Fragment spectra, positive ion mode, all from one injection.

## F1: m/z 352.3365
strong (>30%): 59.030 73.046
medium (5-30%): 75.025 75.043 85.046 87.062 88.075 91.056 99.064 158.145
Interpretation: By mass alone: 88.075 C4H10NO+, 75.043 C3H7O2+. Formula: undetermined. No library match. RT = 18.9 min

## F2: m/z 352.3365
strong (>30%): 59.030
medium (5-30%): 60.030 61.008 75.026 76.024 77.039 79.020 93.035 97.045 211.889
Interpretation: By mass alone: 77.039 C6H5+. Formula: undetermined. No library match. RT = 18.9 min

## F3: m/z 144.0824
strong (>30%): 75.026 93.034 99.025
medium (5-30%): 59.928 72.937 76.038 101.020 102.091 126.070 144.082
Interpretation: Mass differences fit C2H7N to 99.025. Peaks explained: 99.025 C5H7S+, 75.026 C3H7S+. Tentative composition C7H14NS+. RT = 19.0 min

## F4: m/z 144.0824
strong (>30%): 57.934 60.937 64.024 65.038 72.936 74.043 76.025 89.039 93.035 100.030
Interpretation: By mass alone: 89.039 C7H5+. Formula: undetermined. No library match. RT = 19.0 min

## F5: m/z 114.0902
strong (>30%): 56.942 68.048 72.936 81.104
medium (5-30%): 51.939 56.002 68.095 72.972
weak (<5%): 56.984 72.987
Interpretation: Mass differences fit C2H6O to 68.048. Tentative composition C6H12NO+. Much of the strong signal is not assigned to this ion. RT = 19.0 min

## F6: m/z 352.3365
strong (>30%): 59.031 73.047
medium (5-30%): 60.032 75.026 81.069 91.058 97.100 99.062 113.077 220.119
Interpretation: By mass alone: 97.100 C7H13+, 81.069 C6H9+. Formula: undetermined. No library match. RT = 19.0 min

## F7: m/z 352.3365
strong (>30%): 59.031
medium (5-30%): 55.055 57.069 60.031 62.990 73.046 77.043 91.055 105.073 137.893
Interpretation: By mass alone: 57.069 C4H9+, 55.055 C4H7+. Formula: undetermined. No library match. RT = 19.0 min

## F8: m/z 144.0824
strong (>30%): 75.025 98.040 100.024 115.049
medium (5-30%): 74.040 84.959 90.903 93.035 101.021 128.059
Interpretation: Mass differences fit C2H6O to 98.040. Formula: undetermined. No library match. RT = 19.0 min

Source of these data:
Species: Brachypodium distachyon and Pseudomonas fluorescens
Mass spectrometer: 6520 Quadrupole Time-of-Flight LC/MS
Strain: Bd21 and SBW25
Material: plant growth solution
Dataset: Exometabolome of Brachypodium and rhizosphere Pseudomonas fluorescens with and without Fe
